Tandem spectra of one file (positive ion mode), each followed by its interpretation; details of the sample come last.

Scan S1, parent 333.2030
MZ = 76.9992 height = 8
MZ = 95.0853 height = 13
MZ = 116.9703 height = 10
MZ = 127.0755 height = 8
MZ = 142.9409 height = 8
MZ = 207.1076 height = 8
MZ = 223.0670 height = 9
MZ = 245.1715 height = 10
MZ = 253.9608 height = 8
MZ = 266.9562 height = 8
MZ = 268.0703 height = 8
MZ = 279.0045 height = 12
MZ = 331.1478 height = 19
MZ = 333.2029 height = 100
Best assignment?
Small ions: 127.0755 C7H11O2+, 95.0853 C7H11+. Retention 394 s.

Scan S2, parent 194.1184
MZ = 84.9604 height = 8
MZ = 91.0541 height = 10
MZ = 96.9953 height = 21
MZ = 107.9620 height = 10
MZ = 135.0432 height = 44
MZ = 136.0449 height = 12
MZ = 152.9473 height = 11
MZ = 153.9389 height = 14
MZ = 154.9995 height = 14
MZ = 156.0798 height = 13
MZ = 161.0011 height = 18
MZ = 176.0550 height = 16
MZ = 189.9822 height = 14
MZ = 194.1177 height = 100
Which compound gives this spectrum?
The ion is C11H16NO2+. A better scan would help confirm this. Retention 395 s.

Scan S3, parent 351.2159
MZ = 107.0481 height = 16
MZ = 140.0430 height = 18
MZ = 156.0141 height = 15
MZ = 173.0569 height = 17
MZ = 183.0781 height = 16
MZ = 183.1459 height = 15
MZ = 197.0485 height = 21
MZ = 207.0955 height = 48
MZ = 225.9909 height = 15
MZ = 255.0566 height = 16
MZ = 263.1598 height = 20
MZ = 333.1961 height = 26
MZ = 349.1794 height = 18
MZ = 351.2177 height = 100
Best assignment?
Unknown. Retention 399 s.

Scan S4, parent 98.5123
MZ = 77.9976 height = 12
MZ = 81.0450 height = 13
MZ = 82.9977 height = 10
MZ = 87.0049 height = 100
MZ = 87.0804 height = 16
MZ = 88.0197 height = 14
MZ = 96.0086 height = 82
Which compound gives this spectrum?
Unassigned. Retention 400 s.

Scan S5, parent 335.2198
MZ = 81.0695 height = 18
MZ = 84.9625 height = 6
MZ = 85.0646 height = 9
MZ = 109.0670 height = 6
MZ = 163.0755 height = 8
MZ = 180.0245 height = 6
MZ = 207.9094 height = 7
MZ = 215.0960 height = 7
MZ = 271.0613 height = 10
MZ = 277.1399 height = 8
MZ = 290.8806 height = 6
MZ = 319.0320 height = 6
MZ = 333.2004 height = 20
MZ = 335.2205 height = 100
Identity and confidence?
Small ions: 81.0695 C6H9+. Retention 406 s.

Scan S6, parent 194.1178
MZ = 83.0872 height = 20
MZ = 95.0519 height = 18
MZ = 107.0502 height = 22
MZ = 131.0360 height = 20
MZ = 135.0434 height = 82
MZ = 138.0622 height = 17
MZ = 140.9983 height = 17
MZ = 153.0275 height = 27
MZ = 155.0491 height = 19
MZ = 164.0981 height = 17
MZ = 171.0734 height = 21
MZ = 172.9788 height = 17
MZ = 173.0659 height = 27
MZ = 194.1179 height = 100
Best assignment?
The ion is C11H16NO2+. Much of the strong signal is not assigned to this ion. Retention 407 s.

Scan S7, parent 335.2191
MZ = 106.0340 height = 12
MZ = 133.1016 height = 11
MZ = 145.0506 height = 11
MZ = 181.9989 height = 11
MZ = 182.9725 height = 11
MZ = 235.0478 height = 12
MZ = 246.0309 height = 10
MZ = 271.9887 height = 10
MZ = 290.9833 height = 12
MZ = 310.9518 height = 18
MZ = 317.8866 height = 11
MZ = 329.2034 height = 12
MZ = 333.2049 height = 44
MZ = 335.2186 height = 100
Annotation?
Best ion formula, uncertain: C18H32NaO4+. Retention 407 s.

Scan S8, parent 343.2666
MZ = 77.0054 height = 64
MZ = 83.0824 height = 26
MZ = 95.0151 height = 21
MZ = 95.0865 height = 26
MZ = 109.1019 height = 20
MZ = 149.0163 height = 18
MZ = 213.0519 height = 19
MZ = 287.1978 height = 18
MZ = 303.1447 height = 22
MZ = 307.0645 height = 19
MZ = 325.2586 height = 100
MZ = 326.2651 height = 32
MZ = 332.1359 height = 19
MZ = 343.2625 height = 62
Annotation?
Small ions: 109.1019 C8H13+. Retention 408 s.

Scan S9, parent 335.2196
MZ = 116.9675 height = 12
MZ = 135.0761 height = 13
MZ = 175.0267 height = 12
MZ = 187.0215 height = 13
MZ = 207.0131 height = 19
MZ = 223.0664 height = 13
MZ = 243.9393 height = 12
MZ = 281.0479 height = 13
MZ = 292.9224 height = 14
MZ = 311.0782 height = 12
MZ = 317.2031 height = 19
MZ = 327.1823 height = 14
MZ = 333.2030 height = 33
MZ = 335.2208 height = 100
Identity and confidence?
Best ion formula, uncertain: C18H32NaO4+. Retention 408 s.

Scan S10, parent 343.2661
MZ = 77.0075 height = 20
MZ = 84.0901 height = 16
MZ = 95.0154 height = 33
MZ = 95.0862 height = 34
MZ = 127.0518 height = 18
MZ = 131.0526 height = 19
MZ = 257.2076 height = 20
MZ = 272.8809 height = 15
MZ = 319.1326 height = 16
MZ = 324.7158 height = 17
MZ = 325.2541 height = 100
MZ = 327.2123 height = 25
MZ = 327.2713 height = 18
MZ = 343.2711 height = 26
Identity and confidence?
Ranked ion formulas (unconfirmed): C20H39O2S+, score 0.20. Neutral losses: H2O to 325.2541. Small ions: 95.0862 C7H11+. Retention 409 s.

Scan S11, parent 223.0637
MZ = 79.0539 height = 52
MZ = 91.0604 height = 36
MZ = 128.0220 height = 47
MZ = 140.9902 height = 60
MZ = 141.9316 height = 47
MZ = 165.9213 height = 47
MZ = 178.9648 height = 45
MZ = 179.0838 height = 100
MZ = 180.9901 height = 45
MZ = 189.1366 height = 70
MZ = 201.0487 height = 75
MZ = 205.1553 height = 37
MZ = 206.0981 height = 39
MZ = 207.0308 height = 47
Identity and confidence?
Likely calcium adduct ion: CaC10H15O3+. A better scan would help confirm this. Retention 409 s.

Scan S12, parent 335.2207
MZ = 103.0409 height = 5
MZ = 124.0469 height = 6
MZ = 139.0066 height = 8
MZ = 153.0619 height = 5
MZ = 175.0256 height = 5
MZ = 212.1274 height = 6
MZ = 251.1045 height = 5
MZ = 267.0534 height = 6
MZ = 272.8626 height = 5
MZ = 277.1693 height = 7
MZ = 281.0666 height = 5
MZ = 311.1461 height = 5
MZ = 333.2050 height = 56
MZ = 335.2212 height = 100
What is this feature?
Best ion formula, uncertain: C20H31O4+. A better scan would help confirm this. Retention 411 s.

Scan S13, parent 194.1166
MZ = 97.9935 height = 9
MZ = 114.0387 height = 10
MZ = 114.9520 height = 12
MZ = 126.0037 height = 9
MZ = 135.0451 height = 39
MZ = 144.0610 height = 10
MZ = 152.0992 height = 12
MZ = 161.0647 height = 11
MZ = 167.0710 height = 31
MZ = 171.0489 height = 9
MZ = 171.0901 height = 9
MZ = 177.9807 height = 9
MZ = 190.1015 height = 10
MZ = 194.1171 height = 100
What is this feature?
Best ion formula, uncertain: C11H16NO2+. A better scan would help confirm this. Retention 412 s.

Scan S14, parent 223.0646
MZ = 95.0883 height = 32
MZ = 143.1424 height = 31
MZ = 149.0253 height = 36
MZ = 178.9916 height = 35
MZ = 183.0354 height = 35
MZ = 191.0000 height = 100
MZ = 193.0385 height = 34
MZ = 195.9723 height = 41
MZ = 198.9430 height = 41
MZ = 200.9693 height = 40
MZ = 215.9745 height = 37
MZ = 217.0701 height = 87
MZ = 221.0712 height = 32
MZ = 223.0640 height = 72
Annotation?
Likely calcium adduct ion: CaC10H15O3+. A better scan would help confirm this. Retention 414 s.

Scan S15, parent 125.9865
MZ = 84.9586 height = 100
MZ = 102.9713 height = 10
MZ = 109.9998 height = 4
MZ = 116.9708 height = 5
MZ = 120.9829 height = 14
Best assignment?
Likely inorganic or metal-containing ion. Retention 416 s.

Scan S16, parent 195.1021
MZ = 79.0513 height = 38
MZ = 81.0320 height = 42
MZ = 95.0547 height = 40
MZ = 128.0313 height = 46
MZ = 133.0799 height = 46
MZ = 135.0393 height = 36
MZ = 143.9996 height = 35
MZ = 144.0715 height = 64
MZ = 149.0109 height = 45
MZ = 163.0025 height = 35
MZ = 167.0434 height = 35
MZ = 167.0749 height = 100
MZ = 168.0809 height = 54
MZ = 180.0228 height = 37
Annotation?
Best ion formula, uncertain: C11H15O3+. A better scan would help confirm this. Much of the strong signal is not assigned to this ion. Retention 416 s.

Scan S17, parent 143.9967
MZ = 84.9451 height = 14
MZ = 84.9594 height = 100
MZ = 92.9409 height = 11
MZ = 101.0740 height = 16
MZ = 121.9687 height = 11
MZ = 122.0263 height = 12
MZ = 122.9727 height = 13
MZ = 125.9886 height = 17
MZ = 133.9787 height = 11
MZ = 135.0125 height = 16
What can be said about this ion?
Likely inorganic or metal-containing ion. Retention 419 s.

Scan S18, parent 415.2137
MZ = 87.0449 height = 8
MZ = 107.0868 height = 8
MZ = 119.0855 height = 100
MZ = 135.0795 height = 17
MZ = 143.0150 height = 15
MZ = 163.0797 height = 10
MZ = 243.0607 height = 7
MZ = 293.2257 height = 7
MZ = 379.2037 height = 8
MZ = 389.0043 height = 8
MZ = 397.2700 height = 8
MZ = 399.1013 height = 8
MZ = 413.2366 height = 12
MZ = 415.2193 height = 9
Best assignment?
Best ion formula, uncertain: C24H31O6+. A better scan would help confirm this. Retention 420 s.
Candidates, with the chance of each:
  Schizandrin, COc1cc2c(c(OC)c1OC)-c1c(cc(OC)c(OC)c1OC)CC(C)(O)C(C)C2 as [M+H-H2O]+: 17%
  Dimethyldibenzylidene sorbitol, Cc1ccc(C2OC3COC(c4ccc(C)c(C)c4)OC3C(C(O)CO)O2)cc1C as [M+H]+: 10%
  CCc1ccc(C2OC3COC(c4ccc(CC)cc4)OC3C(C(O)CO)O2)cc1 as [M+H]+: 10%
  something else: 63%
Peak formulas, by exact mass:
  m/z 87.0449 C4H7O2+
  m/z 119.0855 C9H11+
  m/z 135.0795 C9H11O+
  m/z 293.2257 C22H29+

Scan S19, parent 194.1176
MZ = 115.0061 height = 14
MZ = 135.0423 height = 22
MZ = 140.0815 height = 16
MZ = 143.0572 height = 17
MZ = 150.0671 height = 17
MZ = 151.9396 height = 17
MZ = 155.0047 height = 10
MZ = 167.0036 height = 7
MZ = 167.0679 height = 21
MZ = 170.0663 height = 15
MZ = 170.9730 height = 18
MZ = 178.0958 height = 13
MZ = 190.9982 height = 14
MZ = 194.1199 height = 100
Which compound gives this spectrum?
Small ions: 140.0815 C6H10N3O+. Retention 423 s.

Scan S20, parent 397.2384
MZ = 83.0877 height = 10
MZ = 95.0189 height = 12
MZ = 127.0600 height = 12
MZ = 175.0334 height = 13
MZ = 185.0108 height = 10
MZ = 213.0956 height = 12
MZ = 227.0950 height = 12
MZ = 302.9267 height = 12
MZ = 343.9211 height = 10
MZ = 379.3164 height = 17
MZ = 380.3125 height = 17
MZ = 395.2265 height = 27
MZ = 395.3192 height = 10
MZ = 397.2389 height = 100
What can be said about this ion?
No annotation. Retention 429 s.

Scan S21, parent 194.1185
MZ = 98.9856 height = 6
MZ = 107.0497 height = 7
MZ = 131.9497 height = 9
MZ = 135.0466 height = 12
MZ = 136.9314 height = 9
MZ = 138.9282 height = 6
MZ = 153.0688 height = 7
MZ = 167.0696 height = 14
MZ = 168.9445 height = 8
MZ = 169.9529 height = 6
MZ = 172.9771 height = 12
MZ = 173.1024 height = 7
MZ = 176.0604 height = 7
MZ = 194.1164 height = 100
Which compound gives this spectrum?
Best ion formula, uncertain: C11H16NO2+. A better scan would help confirm this. Retention 431 s.

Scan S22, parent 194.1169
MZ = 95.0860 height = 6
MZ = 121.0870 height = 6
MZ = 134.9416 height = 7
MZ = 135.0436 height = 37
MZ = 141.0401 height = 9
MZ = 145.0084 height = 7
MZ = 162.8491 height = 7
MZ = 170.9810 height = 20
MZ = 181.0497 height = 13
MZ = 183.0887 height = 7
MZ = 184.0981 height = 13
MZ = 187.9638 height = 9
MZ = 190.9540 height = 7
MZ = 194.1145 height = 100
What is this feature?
Neutral losses: C3H9N to 135.0436. Small ions: 95.0860 C7H11+. Retention 432 s.

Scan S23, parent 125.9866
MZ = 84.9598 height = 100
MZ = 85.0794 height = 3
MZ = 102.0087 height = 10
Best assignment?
Best ion formula, uncertain: C3H6Cl2N+. A better scan would help confirm this. Retention 432 s.
Peak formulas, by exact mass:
  m/z 84.9598 CH3Cl2+

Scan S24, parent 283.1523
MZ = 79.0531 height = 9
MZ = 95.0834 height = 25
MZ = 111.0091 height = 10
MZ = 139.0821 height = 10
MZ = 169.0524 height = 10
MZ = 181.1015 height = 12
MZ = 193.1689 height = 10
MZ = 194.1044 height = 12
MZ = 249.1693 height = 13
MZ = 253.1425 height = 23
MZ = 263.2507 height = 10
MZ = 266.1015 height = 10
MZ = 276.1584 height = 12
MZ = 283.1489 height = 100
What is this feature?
Neutral losses: CH2O to 253.1425. Retention 434 s.

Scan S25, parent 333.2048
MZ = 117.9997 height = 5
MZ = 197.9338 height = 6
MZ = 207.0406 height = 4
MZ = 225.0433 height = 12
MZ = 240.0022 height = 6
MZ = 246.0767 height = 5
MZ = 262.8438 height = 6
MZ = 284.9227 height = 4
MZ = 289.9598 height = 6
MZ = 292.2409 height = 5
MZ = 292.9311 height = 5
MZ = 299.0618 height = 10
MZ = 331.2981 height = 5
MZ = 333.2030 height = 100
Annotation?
Not annotated. Retention 437 s.

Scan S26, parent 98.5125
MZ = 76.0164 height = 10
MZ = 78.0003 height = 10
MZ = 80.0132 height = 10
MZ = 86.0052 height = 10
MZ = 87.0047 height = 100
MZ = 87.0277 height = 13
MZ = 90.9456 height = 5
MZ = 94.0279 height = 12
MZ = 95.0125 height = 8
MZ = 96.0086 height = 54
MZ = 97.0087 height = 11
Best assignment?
No confident match or formula. Retention 438 s.

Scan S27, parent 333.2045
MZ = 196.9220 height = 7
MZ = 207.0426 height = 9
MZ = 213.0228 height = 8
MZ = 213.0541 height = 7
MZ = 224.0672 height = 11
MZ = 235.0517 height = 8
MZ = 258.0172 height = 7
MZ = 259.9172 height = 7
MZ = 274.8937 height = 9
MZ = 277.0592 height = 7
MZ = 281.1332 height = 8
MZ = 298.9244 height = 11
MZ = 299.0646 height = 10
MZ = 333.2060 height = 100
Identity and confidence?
Best ion formula, uncertain: C20H29O4+. A better scan would help confirm this. Retention 439 s.

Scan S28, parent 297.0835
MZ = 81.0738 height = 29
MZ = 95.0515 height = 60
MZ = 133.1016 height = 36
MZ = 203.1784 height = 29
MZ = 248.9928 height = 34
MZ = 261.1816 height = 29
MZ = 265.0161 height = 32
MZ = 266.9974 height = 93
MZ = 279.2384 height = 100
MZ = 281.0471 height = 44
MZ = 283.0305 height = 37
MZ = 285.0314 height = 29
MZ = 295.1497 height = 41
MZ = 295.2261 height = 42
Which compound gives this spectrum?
Small ions: 133.1016 C10H13+. Retention 440 s.

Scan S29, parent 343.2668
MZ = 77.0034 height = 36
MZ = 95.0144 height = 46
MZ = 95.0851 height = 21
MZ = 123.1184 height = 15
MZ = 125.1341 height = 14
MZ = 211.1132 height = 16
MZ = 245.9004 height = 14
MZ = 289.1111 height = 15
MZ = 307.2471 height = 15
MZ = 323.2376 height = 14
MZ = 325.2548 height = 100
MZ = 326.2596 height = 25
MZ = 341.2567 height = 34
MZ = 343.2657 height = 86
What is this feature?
Neutral losses: H2O to 325.2548. Small ions: 95.0851 C7H11+. Retention 441 s.

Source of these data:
Instrument: maXis 4G
Run type: blank
Study: Nobel twin study blood plasma
